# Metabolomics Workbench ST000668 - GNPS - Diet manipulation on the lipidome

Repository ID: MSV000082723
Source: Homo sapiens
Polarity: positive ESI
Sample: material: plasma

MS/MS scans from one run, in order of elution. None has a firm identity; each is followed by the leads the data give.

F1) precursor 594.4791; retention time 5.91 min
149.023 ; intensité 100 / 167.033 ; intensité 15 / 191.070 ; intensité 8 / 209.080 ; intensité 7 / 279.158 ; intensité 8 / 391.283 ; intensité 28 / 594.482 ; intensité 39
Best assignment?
Tentative formulas, best first: C32H69NO6P+ (100% of fragment height).

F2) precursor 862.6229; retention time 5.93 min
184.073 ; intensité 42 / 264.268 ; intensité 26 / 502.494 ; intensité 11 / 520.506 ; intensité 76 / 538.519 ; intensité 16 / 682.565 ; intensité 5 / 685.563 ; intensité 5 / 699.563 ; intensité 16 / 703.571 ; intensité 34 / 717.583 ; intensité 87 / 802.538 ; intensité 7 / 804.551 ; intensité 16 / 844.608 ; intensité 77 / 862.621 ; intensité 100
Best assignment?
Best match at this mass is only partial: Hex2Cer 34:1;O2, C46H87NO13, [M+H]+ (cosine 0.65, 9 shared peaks). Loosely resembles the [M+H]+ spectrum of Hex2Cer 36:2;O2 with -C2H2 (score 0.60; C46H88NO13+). Losses from the precursor: C12H20O10 to 538.519.

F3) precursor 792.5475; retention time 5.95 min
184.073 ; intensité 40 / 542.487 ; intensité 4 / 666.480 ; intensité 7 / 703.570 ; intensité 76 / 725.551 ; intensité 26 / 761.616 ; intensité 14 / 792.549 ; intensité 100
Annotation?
Tentative composition C45H79NO8P+.

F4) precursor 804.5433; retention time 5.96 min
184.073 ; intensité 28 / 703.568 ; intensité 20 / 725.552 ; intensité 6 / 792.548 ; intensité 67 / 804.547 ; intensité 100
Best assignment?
Likely the lipid PC 38:7 (C46H78NO8P, [M+H]+). This scan alone may not settle the call.
Peak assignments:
184.073 C5H15NO4P+
703.568 C43H78NO4P+•
804.547 C46H79NO8P+ precursor

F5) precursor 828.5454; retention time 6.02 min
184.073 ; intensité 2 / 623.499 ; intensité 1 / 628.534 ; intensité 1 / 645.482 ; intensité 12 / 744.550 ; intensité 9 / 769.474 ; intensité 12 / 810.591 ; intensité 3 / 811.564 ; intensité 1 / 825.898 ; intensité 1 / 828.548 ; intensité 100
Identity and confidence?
Likely formula C46H80NO8P ([M+Na]+, ion C46H80NNaO8P+). Likely class: Glycerophospholipids.
Peak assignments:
769.474 C43H71NaO8P+ loss of C3H9N
828.548 C46H80NNaO8P+ precursor

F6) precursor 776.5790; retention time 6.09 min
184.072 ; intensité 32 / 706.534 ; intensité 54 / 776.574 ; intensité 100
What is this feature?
Tentative composition C42H83NO9P+. This scan alone may not settle the call.
Peak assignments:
184.072 C5H15NO4P+
706.534 C38H77NO8P+ loss of C4H6O
776.574 C42H83NO9P+ precursor

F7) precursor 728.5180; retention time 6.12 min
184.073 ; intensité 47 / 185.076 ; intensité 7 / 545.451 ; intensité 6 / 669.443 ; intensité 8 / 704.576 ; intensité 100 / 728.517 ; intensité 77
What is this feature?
The ion is C40H75NO8P+.

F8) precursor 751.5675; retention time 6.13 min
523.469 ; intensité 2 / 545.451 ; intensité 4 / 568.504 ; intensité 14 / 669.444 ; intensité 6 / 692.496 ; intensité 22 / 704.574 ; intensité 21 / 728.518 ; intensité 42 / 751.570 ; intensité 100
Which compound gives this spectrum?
The ion is C41H81N2NaO6P+.

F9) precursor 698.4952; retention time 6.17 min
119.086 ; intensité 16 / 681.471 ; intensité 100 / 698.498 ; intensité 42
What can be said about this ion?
Tentative composition C42H68NO7+.
Candidates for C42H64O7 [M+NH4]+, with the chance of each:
CCCCCCCCCCCCCCCCCC(=O)OCC(O)C1OC(c2ccc(C)c(C)c2)OC2COC(c3ccc(C)c(C)c3)OC21: 14%
none of these: 86%
Peak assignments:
119.086 C9H11+
681.471 C42H65O7+ loss of NH3
698.498 C42H68NO7+ precursor

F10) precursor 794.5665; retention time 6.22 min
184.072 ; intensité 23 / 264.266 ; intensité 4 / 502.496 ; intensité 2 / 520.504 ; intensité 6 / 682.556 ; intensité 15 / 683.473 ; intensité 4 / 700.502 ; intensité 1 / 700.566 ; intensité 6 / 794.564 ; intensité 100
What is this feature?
Tentative composition C45H81NO8P+. Likely class: Glycerophospholipids.
Peak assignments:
184.072 C5H15NO4P+
264.266 C18H34N+
502.496 C34H64NO+
794.564 C45H81NO8P+ precursor

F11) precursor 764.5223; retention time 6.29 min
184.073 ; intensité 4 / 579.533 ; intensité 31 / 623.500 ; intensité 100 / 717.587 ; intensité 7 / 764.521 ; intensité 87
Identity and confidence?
Tentative composition C43H75NO8P+. This scan alone may not settle the call.

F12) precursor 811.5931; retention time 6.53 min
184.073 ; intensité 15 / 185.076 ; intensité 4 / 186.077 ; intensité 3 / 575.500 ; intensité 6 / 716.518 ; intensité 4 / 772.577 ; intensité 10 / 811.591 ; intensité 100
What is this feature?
The ion is C45H84N2O8P+.

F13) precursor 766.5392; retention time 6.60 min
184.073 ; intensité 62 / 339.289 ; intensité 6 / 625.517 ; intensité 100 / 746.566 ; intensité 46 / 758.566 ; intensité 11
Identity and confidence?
The ion is C43H77NO8P+.

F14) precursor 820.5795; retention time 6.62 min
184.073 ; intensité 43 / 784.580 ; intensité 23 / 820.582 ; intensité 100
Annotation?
Tentative composition C47H83NO8P+.
Peak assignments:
184.073 C5H15NO4P+
820.582 C47H83NO8P+ precursor

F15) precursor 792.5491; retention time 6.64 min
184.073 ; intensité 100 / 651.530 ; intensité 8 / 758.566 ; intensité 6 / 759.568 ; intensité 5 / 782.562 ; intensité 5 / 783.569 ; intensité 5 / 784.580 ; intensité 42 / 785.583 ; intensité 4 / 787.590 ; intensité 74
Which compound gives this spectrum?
The ion is C45H79NO8P+.
